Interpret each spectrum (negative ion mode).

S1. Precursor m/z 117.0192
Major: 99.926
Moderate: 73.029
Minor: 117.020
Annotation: Ion formula C4H5O4-; adduct and structure open. The spectrum may be mixed. Retention time: 597 s. CE 40.

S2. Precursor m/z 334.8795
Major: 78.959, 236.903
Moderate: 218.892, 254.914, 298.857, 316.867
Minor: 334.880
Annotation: Reads as inorganic or metal-containing ion. Confidence 0.80. Retention time: 597 s. CE 40.

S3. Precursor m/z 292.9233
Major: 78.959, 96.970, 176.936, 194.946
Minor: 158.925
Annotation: Reads as inorganic or metal-containing ion. Confidence 0.80. Retention time: 596 s. CE 40.

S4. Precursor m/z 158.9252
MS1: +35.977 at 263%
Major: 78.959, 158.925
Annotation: Reads as inorganic or metal-containing ion. Confidence 0.80. Retention time: 597 s. CE 40.

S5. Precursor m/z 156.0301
Major: 70.030 [C3H4NO- (C3H2O3 lost)], 78.959, 112.040 [C5H6NO2- (CO2 lost)]
Moderate: 58.030 [C2H4NO- (C4H2O3 lost)], 96.993 [C4HO3- (C2H5NO lost)]
Annotation: C6H6NO4-; most likely C6H7NO4 as [M-H]-. No structure assigned. Confidence 0.81. Retention time: 597 s. CE 40.
Ranked candidates for C6H7NO4 [M-H]-: N-(2,5-dioxooxolan-3-yl)acetamide, CC(=O)NC1CC(=O)OC1=O, p=0.19; CC(=O)N1C(=O)CC1C(=O)O (in silico), p=0.04; CC(=O)NC(=O)C=CC(=O)O (in silico), p=0.03; something else, p=0.74

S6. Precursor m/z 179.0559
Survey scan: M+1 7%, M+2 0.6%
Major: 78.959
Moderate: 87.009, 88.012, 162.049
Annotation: C6H11O6-; most likely C6H12O6 as [M-H]-. No structure assigned. Some main peaks are unassigned, so the spectrum may be mixed. Retention time: 597 s. CE 40.

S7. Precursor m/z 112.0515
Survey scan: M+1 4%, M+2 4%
Major: 112.052 [C4H6N3O- (precursor)]
Moderate: 70.030 [C3H4NO- (CH2N2 lost)]
Minor: 58.030 [C2H4NO- (C2H2N2 lost)], 68.001 [C2N2O-•], 68.996, 69.009 [C2HN2O- (C2H5N lost)], 93.913
Annotation: [M-H]- of C4H7N3O; best candidate, uncertain: Creatinine, CN1CC(=O)NC1=N. Confidence 0.63. Retention time: 594 s. CE 40.
Ranked candidates for C4H7N3O [M-H]-: Creatinine, CN1CC(=O)NC1=N, p=0.63; something else, p=0.37

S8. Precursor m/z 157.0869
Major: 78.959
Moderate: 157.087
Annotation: Best ion formula, uncertain: C8H13O3-. The spectrum may be mixed. Retention time: 594 s. CE 40.

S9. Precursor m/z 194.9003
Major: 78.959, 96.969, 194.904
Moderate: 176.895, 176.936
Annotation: Reads as inorganic or metal-containing ion. Confidence 0.80. The spectrum may be mixed. Retention time: 595 s. CE 40.

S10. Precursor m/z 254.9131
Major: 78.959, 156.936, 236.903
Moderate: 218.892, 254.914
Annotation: Reads as inorganic or metal-containing ion. Confidence 0.80. The spectrum may be mixed. Retention time: 596 s. CE 40.

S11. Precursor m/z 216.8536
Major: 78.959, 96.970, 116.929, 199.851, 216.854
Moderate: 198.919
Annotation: Reads as inorganic or metal-containing ion. Confidence 0.80. The spectrum may be mixed. Retention time: 596 s. CE 40.

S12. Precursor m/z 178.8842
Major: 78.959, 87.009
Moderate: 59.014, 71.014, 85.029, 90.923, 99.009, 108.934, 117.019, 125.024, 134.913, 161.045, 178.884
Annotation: Unknown. The spectrum may be mixed. Retention time: 593 s. CE 40.

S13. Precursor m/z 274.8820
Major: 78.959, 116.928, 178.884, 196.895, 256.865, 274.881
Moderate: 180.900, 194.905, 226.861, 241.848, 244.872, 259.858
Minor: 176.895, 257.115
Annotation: Reads as inorganic or metal-containing ion. Confidence 0.80. Retention time: 593 s. CE 40.

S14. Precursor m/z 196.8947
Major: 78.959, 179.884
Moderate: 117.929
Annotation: Reads as inorganic or metal-containing ion. Confidence 0.80. Retention time: 594 s. CE 40.

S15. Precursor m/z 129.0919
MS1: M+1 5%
Major: 129.092 [C7H13O2- (precursor)]
Moderate: 85.029 [C4H5O2- (C3H8 lost)]
Minor: 51.025, 59.013 [C2H3O2- (C5H10 lost)]
Annotation: C7H13O2-; most likely C7H14O2 as [M-H]-. No structure assigned. Confidence 0.86. Retention time: 596 s. CE 40.

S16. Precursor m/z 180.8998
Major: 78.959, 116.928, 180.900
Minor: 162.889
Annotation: Reads as inorganic or metal-containing ion. Confidence 0.80. Retention time: 594 s. CE 40.

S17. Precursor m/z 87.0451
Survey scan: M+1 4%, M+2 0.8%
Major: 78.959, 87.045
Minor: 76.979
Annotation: Best ion formula, uncertain: C4H7O2-. Retention time: 594 s. CE 40.

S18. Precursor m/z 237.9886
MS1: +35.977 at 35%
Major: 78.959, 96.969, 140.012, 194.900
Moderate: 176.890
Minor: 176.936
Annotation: Reads as inorganic or metal-containing ion. Confidence 0.80. Retention time: 593 s. CE 40.

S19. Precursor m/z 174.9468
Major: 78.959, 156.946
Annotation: Reads as inorganic or metal-containing ion. This scan alone may not settle the call. Confidence 0.78. The spectrum may be mixed. Retention time: 596 s. CE 40.

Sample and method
MS platform: Thermo Q Exactive HF-X Orbitrap
Study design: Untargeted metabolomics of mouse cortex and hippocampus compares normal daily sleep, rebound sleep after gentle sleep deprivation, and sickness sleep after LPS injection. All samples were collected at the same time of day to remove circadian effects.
Run type: pooled QC
Method: data-dependent MS/MS, negative mode
This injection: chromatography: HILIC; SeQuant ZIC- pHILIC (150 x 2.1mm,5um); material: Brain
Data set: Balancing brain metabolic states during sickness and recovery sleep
